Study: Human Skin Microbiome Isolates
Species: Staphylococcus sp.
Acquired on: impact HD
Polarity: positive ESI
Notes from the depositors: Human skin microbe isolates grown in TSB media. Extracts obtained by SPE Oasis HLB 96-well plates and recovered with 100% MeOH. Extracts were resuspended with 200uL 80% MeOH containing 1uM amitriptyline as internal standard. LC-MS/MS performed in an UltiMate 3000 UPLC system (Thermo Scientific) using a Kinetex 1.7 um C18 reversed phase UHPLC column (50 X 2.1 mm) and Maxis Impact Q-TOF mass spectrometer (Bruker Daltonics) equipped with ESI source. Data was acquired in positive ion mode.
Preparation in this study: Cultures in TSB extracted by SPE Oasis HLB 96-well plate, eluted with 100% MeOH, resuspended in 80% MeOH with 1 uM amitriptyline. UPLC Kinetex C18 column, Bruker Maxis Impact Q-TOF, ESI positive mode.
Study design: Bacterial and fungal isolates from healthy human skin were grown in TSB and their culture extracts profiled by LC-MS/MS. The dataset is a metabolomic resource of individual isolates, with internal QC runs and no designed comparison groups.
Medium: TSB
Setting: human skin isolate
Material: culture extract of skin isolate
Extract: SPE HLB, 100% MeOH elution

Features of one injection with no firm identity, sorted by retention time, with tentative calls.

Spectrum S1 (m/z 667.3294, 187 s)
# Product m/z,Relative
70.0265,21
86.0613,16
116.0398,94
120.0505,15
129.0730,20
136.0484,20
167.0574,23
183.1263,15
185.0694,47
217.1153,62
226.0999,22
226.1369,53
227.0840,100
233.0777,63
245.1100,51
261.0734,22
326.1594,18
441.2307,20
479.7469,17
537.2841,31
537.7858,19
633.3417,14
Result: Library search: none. No confident formula. Precursor loses H2S to 633.3417.

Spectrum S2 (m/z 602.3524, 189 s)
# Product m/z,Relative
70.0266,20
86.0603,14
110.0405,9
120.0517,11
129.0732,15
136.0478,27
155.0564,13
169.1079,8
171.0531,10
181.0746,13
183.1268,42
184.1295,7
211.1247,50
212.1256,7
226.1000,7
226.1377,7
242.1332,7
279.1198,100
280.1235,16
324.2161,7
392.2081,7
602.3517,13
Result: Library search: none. No confident formula. Low-mass fragments fit 169.1079 C7H13N4O+, 86.0603 C4H8NO+.

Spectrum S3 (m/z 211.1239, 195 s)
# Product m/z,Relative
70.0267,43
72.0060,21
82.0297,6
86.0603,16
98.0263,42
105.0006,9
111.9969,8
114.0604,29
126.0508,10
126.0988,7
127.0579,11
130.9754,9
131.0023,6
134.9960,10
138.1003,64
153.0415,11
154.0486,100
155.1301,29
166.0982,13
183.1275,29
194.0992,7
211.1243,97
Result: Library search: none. No confident formula. Precursor loses CO to 183.1275.

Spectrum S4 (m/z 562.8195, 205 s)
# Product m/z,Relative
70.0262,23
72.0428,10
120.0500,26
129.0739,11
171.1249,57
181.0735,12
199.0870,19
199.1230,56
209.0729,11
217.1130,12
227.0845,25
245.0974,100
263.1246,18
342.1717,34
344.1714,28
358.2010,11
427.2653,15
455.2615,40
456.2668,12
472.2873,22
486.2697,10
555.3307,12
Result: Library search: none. No confident formula.

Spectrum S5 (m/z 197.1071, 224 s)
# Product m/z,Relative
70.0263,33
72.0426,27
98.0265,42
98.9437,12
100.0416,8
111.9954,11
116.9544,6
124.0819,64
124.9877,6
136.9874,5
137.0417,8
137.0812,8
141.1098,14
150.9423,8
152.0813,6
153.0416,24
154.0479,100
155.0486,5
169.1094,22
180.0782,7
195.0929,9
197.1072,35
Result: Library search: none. No confident formula.

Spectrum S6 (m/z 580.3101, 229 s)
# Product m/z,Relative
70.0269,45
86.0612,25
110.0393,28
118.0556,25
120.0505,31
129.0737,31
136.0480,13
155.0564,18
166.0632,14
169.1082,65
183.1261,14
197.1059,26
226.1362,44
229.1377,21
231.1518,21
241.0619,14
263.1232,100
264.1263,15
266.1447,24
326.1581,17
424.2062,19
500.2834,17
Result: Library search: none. No confident formula. Low-mass fragments fit 169.1082 C7H13N4O+.

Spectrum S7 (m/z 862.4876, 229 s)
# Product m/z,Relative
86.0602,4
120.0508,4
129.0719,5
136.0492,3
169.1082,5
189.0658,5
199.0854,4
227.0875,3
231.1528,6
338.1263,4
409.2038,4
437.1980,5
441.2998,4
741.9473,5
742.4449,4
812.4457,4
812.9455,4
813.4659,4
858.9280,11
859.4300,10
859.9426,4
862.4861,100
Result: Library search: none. No confident formula. Low-mass fragments fit 169.1082 C7H13N4O+, 86.0602 C4H8NO+.

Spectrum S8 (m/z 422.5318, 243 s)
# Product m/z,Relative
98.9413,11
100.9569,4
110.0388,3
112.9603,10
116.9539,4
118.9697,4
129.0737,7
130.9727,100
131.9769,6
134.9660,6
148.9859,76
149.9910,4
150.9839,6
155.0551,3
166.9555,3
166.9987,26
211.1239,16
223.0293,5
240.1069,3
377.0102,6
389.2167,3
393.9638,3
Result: Reads as inorganic or metal-containing ion. Estimated probability 0.80.

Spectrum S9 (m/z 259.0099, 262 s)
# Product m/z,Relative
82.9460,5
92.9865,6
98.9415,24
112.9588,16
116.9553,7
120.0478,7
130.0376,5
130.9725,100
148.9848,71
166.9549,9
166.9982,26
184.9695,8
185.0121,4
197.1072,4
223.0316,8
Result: Reads as inorganic or metal-containing ion. This scan alone may not settle the call. Estimated probability 0.63.

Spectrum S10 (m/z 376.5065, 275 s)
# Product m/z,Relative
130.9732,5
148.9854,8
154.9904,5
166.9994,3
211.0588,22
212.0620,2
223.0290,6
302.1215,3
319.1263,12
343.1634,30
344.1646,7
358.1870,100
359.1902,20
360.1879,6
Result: Reads as inorganic or metal-containing ion. This scan alone may not settle the call. Estimated probability 0.50.

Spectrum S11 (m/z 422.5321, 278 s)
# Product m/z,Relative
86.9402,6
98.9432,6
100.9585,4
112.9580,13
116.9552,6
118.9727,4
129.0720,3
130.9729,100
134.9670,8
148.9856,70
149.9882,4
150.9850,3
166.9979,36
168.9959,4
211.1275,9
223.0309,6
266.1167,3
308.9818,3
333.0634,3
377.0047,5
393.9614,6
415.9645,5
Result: Reads as inorganic or metal-containing ion. Estimated probability 0.80.

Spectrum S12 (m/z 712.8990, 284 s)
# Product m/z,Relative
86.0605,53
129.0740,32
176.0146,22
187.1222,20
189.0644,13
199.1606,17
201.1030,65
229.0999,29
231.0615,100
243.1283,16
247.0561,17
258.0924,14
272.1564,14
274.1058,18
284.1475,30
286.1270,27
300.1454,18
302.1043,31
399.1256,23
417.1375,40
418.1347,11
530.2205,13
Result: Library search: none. No confident formula. Low-mass fragments fit 86.0605 C4H8NO+.

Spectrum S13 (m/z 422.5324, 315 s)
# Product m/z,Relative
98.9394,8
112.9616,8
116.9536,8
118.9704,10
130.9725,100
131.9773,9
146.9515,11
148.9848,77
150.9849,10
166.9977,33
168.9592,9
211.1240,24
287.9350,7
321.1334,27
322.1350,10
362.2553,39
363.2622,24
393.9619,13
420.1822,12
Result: Reads as inorganic or metal-containing ion. This scan alone may not settle the call. Estimated probability 0.78.

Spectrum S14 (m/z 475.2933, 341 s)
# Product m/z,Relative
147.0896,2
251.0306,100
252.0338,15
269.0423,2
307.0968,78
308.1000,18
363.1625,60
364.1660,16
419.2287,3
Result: Best ion formula, uncertain: C26H35N8O+. Another ion of the same compound would help confirm this. Some main peaks are unassigned, so the spectrum may be mixed.

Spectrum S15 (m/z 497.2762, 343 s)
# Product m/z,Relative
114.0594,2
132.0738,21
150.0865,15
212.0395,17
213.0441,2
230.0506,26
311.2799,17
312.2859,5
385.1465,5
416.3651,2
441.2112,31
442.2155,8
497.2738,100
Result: Best ion formula, uncertain: C26H34N8NaO+. This scan alone may not settle the call.

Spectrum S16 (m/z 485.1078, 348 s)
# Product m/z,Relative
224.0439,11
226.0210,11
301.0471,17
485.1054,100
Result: Reads as siloxane background ion. This scan alone may not settle the call. Estimated probability 0.93.

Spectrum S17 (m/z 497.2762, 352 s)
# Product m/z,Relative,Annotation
441.2119,35,C23H29N4O5+ (C4H8 lost)
442.2108,11,
497.2750,100,precursor
Result: Best ion formula, uncertain: C27H37N4O5+. This scan alone may not settle the call. Estimated probability 0.70.

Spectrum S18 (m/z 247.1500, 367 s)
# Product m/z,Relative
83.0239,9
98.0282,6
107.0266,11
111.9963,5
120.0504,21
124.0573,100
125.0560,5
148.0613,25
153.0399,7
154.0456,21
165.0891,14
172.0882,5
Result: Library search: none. No confident formula.

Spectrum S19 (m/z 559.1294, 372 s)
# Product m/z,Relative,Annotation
91.0198,4,
225.0252,8,C10H10ClN2S+
227.0197,3,
267.9867,3,
268.9848,3,
284.9958,4,
285.9985,3,C11H6ClN3NaO3+
286.9954,6,
299.0459,5,
301.0433,13,
355.0546,4,
356.0566,3,
357.0563,9,
559.1293,100,precursor
Result: Best ion formula, uncertain: C26H25ClN6NaO3S+. This scan alone may not settle the call. Estimated probability 0.69.
Candidates for C26H25ClN6O3S [M+Na]+, with the chance of each: N#CCCN(C1CCCC1)S(=O)(=O)c1ccc(Nc2ncc3c(n2)-c2ccc(Cl)cc2NC(=O)C3)cc1 8% | [C-]#[N+]CCN(C1CCCC1)S(=O)(=O)c1ccc(Nc2ncc3c(n2)-c2ccc(Cl)cc2NC(=O)C3)cc1 3% | not listed 89%

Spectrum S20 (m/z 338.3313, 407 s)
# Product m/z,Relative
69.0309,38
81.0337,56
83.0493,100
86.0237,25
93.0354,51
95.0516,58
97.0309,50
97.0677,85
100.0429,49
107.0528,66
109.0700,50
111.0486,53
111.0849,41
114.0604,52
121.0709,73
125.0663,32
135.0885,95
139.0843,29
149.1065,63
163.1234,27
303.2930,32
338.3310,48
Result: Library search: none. No confident formula. Precursor loses H2O + NH3 to 303.2930. Low-mass fragments fit 86.0237 C3H4NO2+, 83.0493 C5H7O+, 81.0337 C5H5O+.

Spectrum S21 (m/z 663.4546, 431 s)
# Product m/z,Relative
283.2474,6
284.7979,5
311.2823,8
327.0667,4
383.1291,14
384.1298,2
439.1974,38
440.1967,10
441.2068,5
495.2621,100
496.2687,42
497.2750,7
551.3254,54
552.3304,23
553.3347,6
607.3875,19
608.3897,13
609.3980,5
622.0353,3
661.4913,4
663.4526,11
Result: The ion is C42H64O4P+. This scan alone may not settle the call.

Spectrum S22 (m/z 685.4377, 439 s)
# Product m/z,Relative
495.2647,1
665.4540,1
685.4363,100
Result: Best ion formula, uncertain: C42H63NaO4P+. Another ion of the same compound would help confirm this.
